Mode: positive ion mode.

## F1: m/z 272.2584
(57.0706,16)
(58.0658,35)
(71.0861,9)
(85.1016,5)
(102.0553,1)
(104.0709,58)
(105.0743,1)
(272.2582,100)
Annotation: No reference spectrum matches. No formula scored well. Small ions: 104.0709 C4H10NO2+, 85.1016 C6H13+, 71.0861 C5H11+. Observed at 4.5 min.

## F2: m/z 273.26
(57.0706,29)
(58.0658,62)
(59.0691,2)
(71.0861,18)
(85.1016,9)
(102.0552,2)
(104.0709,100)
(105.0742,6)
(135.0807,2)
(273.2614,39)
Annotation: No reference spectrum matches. No formula scored well. Small ions: 85.1016 C6H13+, 71.0861 C5H11+. Observed at 4.5 min.

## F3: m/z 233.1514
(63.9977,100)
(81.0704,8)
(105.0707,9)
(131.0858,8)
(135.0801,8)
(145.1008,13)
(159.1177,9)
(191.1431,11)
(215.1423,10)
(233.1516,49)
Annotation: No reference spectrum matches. No formula scored well. Small ions: 81.0704 C6H9+. Observed at 4.5 min.

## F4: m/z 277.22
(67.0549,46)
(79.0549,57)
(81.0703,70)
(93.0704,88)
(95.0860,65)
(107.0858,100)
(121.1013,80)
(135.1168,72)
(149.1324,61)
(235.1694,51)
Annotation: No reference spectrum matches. No formula scored well. Observed at 4.5 min.

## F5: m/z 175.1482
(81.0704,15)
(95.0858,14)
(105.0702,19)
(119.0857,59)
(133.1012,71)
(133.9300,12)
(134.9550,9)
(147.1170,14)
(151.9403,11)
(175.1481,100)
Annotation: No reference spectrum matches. No formula scored well. Small ions: 147.1170 C11H15+, 133.1012 C10H13+, 119.0857 C9H11+, 105.0702 C8H9+, 95.0858 C7H11+, 81.0704 C6H9+. Observed at 4.5 min.

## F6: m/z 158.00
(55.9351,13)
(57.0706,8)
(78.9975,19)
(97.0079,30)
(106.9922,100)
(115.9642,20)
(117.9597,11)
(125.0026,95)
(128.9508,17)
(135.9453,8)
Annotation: Reads as inorganic or metal-containing ion. A better scan would help confirm this. Observed at 4.5 min.

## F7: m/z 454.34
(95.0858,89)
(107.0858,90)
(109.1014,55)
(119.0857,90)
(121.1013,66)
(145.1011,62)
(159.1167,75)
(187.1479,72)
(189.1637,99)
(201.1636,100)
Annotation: The ion is C30H45O3+. The selected precursor is its M+1 isotope peak. Observed at 4.5 min.

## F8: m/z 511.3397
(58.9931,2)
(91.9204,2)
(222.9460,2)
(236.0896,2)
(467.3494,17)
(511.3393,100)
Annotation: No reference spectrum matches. No formula scored well. Observed at 4.5 min.

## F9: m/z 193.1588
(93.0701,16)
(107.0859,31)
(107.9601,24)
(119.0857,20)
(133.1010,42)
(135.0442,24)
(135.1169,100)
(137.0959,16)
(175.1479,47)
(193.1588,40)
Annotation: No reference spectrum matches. No formula scored well. Small ions: 137.0959 C9H13O+, 135.1169 C10H15+, 133.1010 C10H13+, 119.0857 C9H11+, 107.0859 C8H11+, 93.0701 C7H9+. Observed at 4.6 min.

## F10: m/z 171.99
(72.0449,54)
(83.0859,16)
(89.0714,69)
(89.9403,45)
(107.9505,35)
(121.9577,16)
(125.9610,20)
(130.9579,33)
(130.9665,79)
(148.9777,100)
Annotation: Reads as inorganic or metal-containing ion. Observed at 4.6 min.

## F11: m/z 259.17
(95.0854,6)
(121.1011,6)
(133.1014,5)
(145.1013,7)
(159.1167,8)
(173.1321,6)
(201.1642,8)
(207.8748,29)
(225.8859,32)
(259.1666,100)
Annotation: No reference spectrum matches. No formula scored well. Small ions: 159.1167 C12H15+, 145.1013 C11H13+, 133.1014 C10H13+, 95.0854 C7H11+. Observed at 4.6 min.

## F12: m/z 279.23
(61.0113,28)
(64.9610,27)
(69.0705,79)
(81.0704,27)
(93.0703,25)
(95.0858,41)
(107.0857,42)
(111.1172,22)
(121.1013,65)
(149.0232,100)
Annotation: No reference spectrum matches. No formula scored well. Small ions: 111.1172 C8H15+, 69.0705 C5H9+. Observed at 4.6 min.

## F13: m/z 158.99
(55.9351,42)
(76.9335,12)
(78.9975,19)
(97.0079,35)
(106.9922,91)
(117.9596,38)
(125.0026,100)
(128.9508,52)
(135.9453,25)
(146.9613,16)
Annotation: Reads as inorganic or metal-containing ion. Observed at 4.7 min.

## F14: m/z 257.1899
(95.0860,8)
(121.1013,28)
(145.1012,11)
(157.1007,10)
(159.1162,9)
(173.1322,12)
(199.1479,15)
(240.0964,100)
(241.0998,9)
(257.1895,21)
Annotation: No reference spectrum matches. No formula scored well. Small ions: 145.1012 C11H13+, 95.0860 C7H11+. Observed at 4.7 min.

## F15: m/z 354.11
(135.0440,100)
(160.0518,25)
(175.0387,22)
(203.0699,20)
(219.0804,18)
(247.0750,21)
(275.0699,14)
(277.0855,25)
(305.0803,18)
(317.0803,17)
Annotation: Likely calcium adduct ion: CaC14H22N2O6+. Observed at 4.7 min.

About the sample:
Organism or sample type: Euphorbiaceae
Mass spectrometer: Q-Exactive Plus
Study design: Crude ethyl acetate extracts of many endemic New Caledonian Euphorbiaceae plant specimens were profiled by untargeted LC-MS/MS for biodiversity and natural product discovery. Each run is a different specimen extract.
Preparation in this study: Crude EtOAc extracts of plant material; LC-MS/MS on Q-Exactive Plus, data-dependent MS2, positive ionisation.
Setting: New Caledonia
Extract: ethyl acetate
Material: plant crude extract
Method: Q-Exactive Plus, ddMS2, positive mode
Title: New Caledonian Euphorbiaceae part2
